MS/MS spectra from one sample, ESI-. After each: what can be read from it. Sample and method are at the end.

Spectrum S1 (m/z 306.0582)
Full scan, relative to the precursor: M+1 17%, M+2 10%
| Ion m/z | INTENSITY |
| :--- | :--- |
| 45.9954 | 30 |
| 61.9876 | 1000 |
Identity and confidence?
Likely inorganic or metal-containing ion. Estimated probability 0.65. It comes off at 156 s.

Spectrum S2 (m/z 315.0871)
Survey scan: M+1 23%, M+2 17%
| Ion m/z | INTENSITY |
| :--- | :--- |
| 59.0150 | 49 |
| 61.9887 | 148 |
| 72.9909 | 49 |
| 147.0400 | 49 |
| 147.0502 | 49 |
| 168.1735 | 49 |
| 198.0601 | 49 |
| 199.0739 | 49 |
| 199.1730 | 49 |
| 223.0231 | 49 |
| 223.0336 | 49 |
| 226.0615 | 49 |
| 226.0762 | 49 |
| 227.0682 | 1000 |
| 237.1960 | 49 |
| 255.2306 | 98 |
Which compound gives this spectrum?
Best ion formula, uncertain: C17H15O6-. This scan alone may not settle the call. Much of the strong signal is not assigned to this ion. It comes off at 156 s.

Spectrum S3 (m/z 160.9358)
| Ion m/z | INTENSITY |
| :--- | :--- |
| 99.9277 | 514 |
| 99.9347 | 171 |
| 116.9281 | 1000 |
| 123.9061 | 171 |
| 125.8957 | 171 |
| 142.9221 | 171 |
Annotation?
Likely inorganic or metal-containing ion. Estimated probability 0.80. The spectrum may be mixed. It comes off at 157 s.

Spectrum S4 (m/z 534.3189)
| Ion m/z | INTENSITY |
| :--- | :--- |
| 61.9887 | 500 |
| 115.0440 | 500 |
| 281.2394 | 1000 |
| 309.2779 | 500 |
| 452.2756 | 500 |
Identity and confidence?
Ion formula C26H49NO8P-; adduct and structure open. Class: Glycerophospholipids. This scan alone may not settle the call. Estimated probability 0.94. The spectrum may be mixed. It comes off at 158 s.
Fragment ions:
309.2779: C20H37O2-
452.2756: C21H43NO7P- loss of C5H6O

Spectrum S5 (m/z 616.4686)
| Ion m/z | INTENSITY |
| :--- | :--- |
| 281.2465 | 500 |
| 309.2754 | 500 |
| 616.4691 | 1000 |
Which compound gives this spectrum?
Probably CerP 34:1;O2, C34H68NO6P, as [M-H]-. This scan alone may not settle the call. Estimated probability 0.76. It comes off at 158 s.
Fragment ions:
281.2465: C18H33O2-
616.4691: precursor

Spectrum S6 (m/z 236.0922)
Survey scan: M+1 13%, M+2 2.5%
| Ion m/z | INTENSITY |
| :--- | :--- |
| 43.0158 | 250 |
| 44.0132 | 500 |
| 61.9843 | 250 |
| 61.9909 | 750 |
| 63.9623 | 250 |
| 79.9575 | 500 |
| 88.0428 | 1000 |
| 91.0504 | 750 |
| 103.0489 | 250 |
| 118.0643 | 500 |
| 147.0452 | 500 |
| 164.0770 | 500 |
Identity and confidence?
Ion formula C12H14NO4-; adduct and structure open. Much of the strong signal is not assigned to this ion. It comes off at 160 s.

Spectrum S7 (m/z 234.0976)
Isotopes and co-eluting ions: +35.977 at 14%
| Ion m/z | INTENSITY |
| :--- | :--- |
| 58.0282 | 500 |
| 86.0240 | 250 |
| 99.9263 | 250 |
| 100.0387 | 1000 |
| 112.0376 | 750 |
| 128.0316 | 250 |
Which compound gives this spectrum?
Best ion formula, uncertain: C9H16NO6-. This scan alone may not settle the call. It comes off at 161 s.

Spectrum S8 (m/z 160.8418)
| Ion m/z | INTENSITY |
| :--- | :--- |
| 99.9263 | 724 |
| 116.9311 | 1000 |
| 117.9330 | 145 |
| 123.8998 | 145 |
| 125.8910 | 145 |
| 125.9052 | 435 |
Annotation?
Likely inorganic or metal-containing ion. This scan alone may not settle the call. Estimated probability 0.77. The spectrum may be mixed. It comes off at 162 s.

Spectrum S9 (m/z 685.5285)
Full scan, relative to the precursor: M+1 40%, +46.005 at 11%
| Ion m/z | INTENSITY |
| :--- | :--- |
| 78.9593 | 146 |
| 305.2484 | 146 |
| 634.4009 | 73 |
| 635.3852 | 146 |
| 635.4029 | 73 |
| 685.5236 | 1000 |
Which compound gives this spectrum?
Tentatively the lipid SM 33:2;O2 (C38H75N2O6P, [M-H]-). Estimated probability 0.54. It comes off at 162 s.
Fragment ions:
78.9593: O3P-
305.2484: C20H33O2-
685.5236: precursor

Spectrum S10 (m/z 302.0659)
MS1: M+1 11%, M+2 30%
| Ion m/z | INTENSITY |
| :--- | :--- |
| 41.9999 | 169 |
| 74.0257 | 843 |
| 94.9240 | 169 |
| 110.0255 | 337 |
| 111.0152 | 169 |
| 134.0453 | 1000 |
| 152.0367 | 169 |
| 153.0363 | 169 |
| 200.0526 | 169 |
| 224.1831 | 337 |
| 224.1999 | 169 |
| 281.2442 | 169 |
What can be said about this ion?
Tentatively Adenosine, Nc1ncnc2c1ncn2C1OC(CO)C(O)C1O or a related isomer (C10H13N5O4, [M+Cl]-). Estimated probability 0.60. It comes off at 162 s.
Fragment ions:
41.9999: CNO-
74.0257: C2H4NO2-
110.0255: C5H4NO2- loss of C5H9ClN4O2
134.0453: C4H8NO4- loss of C6H5ClN4
152.0367: C7H6NO3- loss of C3H7ClN4O
Chance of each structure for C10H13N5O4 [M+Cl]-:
Adenosine, Nc1ncnc2c1ncn2C1OC(CO)C(O)C1O, p=0.47
Nc1nncc2c1ncn2C1OC(CO)C(O)C1O, p=0.04
not listed, p=0.49

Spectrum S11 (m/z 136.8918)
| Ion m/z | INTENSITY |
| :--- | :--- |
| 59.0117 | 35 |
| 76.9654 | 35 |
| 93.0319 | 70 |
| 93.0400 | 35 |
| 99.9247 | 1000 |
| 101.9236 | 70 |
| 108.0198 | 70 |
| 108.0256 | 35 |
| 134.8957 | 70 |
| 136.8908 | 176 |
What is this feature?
Likely inorganic or metal-containing ion. Estimated probability 0.80. It comes off at 163 s.

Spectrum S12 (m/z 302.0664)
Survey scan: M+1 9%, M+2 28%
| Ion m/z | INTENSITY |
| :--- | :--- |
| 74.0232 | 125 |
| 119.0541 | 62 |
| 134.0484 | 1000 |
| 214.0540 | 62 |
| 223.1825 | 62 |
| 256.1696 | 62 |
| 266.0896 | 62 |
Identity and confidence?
Likely Adenosine, Nc1ncnc2c1ncn2C1OC(CO)C(O)C1O (C10H13N5O4, [M+Cl]-). Estimated probability 0.80. It comes off at 163 s.
Fragment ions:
266.0896: C10H12N5O4- loss of HCl
Chance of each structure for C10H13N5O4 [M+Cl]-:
Adenosine, Nc1ncnc2c1ncn2C1OC(CO)C(O)C1O, p=0.80
not listed, p=0.20

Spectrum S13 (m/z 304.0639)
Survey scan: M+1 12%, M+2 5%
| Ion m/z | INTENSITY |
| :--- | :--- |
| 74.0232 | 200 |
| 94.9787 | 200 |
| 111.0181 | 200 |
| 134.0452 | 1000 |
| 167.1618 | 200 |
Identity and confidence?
[M+Cl]- of C10H13N5O4; best candidate, uncertain: Adenosine, Nc1ncnc2c1ncn2C1OC(CO)C(O)C1O. What was isolated is the M+2 isotope of that ion. Estimated probability 0.55. It comes off at 163 s.

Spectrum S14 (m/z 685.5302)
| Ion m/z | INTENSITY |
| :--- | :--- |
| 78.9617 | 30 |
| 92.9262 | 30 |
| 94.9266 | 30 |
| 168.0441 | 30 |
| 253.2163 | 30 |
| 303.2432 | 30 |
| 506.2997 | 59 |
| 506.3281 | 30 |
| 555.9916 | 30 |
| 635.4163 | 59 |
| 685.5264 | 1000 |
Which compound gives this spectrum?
Best ion formula, uncertain: C38H74N2O6P-. It comes off at 163 s.

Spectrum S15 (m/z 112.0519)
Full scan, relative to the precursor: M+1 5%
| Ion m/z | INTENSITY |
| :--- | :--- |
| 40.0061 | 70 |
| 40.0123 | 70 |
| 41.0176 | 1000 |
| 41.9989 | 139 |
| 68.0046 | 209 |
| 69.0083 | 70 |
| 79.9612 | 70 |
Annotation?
Ion formula C4H6N3O-; adduct and structure open. This scan alone may not settle the call. Much of the strong signal is not assigned to this ion. It comes off at 164 s.

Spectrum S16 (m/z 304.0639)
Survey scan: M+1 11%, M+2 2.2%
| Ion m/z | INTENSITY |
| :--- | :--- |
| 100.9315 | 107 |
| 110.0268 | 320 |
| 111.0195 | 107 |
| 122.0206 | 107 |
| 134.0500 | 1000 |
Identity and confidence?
[M+Cl]- of C10H13N5O4; best candidate, uncertain: Adenosine, Nc1ncnc2c1ncn2C1OC(CO)C(O)C1O. What was isolated is the M+2 isotope of that ion. Estimated probability 0.64. It comes off at 164 s.

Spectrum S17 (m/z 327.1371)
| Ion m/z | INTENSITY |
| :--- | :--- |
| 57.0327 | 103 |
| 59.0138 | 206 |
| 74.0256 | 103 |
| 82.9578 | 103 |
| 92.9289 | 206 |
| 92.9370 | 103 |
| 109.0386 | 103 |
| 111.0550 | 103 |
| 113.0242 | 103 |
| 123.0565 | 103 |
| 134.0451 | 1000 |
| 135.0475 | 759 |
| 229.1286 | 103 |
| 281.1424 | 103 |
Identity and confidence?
By mass alone: 113.0242 C5H5O3-, 74.0256 C2H4NO2-, 59.0138 C2H3O2-. Tentative formulas, best first: C15H23N2O4S-, score 0.15. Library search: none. It comes off at 165 s.

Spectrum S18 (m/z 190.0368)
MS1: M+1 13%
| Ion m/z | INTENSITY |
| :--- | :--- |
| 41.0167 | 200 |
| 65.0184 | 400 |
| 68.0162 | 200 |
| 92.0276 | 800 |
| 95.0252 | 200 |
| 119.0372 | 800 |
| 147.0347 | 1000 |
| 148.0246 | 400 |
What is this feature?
Best ion formula, uncertain: C7H4N5O2-. Much of the strong signal is not assigned to this ion. It comes off at 165 s.

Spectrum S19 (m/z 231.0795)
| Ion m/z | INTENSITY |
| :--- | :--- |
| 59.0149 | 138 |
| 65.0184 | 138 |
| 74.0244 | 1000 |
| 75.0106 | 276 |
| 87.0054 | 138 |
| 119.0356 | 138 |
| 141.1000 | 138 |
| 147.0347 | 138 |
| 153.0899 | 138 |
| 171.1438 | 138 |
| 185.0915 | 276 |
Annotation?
Likely formula C9H16N2O3S ([M-H]-, ion C9H15N2O3S-). Class: Carboxylic acids and derivatives. This scan alone may not settle the call. Estimated probability 0.86. The spectrum may be mixed. It comes off at 165 s.
Fragment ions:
59.0149: C2H3O2- loss of C7H12N2OS
74.0244: C2H4NO2- loss of C7H11NOS
Chance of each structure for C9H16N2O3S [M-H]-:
CCCC1NC(C(=O)NCC(=O)O)CS1 (in silico), p=0.07
CC(C)C1NC(C(=O)NCC(=O)O)CS1 (in silico), p=0.04
CC1NC(C(=O)NCC(=O)O)C(C)(C)S1 (in silico), p=0.03
not listed, p=0.86

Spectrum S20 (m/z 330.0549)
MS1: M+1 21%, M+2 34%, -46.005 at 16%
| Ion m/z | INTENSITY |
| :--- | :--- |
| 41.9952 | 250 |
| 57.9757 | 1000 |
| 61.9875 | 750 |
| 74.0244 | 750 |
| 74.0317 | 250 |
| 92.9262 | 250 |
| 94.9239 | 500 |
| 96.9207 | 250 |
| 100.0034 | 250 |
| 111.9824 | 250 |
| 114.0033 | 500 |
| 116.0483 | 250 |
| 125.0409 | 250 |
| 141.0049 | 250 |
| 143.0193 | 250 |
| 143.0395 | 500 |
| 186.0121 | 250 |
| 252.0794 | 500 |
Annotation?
By mass alone: 100.0034 C3H2NO3-, 74.0244 C2H4NO2-. Commonly read as 74.0244 (glycinate), though other structures fit. No confident formula. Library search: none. It comes off at 165 s.

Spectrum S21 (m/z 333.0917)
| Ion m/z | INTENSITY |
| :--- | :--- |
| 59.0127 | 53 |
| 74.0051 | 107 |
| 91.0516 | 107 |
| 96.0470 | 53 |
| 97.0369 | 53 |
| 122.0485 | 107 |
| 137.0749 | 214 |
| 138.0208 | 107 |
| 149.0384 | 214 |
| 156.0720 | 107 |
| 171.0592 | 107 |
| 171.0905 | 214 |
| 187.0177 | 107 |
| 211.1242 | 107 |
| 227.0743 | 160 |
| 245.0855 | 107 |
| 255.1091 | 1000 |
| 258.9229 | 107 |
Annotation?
Likely formula C16H18N2O4S ([M-H]-, ion C16H17N2O4S-). It comes off at 165 s.

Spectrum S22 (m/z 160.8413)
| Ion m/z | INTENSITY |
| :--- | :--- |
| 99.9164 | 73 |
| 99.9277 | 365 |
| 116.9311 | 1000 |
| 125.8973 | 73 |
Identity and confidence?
Likely inorganic or metal-containing ion. Estimated probability 0.80. The spectrum may be mixed. It comes off at 166 s.

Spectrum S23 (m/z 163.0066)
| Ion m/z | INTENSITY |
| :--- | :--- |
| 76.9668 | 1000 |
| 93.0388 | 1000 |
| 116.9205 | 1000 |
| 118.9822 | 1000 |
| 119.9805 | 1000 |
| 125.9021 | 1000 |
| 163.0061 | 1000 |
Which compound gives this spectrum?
Likely inorganic or metal-containing ion. Estimated probability 0.65. It comes off at 166 s.

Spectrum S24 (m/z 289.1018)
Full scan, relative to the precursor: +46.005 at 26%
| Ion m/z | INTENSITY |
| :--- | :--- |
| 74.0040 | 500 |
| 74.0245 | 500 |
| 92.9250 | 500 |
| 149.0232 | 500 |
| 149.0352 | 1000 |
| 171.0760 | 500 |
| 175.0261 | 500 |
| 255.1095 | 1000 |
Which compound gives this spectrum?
Ion formula C15H17N2O2S-; adduct and structure open. This scan alone may not settle the call. Much of the strong signal is not assigned to this ion. It comes off at 166 s.

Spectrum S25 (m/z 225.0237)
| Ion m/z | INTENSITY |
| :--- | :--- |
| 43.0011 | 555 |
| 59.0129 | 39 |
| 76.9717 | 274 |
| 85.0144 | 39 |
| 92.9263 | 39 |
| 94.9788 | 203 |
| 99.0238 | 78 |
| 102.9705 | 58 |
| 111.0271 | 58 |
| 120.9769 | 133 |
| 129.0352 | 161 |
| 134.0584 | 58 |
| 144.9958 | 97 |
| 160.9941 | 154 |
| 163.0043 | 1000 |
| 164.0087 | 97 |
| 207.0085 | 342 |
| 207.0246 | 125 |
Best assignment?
Best ion formula, uncertain: C5H6N4NaO5-. Another ion of the same compound would help confirm this. Much of the strong signal is not assigned to this ion. It comes off at 167 s.

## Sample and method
Organism: Homo sapiens
Mass spectrometer: ABI Sciex 6600 TripleTOF
Study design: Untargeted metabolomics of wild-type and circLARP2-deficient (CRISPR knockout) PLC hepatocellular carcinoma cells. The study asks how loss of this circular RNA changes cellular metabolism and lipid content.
Material: Cultured cells
Genotype: wild type
Strain: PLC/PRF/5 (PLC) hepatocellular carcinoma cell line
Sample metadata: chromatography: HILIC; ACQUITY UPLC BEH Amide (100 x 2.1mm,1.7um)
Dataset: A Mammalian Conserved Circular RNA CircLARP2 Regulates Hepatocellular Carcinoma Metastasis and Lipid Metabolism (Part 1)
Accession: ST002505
